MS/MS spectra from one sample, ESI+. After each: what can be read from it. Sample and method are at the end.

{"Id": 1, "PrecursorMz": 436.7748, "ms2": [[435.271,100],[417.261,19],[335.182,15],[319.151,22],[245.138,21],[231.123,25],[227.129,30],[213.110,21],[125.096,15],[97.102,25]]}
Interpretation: By mass alone: 97.102 C7H13+. No confident formula. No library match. RT = 4.1 min

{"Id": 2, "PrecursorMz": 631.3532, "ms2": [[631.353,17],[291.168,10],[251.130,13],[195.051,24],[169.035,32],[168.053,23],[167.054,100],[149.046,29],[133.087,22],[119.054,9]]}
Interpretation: No confident formula. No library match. RT = 4.5 min

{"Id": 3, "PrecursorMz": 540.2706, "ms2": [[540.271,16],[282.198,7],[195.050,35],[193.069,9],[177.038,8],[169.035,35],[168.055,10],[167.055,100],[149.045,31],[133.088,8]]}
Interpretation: No confident formula. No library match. RT = 4.5 min

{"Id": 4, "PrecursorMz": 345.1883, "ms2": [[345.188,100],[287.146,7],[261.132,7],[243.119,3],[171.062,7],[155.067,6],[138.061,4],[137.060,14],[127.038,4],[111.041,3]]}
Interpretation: Candidate ion formulas, none certain: C15H30NaO7+ (score 0.11, explains 74%). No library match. RT = 3.3 min

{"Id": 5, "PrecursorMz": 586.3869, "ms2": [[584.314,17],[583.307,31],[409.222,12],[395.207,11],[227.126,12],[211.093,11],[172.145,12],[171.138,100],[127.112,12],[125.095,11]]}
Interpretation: By mass alone: 127.112 C8H15O+. No confident formula. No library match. RT = 5.0 min

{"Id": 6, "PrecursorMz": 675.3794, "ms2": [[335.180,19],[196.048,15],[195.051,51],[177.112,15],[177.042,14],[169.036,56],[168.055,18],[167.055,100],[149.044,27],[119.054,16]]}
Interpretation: By mass alone: 168.055 C10H6N3+. No confident formula. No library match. RT = 4.6 min

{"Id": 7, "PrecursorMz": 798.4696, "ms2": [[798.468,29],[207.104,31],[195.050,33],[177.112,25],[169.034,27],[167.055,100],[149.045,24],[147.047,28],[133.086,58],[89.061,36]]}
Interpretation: By mass alone: 89.061 C4H9O2+. No confident formula. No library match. RT = 4.6 min

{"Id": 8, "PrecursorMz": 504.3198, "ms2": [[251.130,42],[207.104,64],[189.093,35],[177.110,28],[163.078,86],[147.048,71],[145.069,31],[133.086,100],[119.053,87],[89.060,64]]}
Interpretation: By mass alone: 89.060 C4H9O2+. No confident formula. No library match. RT = 3.5 min

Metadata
Species: Homo sapiens
Instrument: maXis
Study design: Skin swab metabolomics from transplant recipients on immunosuppressant therapy. Swabs were taken from face, hand and axilla at two visits (clinic ). The design supports comparing body sites within the same subjects.
Material: hand skin swab
Time: clinic visit
Clinical group: transplant recipients, chronic illness
Extract: methanol 100%
Treatment: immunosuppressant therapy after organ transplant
Side: Left
Method: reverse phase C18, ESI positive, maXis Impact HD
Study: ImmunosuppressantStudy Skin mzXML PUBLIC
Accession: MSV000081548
